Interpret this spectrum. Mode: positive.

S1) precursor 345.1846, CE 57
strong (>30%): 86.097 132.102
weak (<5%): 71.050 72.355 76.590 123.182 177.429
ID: Ion formula probably C16H29N2O4S+. (p = 0.64). Elutes at 6.9 min.
Assigned peaks: 86.097: C5H12N+; 132.102: C6H14NO2+

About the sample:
Study organism: Eggerthella lenta
Instrument: Thermo Q Exactive HF hybrid Orbitrap
This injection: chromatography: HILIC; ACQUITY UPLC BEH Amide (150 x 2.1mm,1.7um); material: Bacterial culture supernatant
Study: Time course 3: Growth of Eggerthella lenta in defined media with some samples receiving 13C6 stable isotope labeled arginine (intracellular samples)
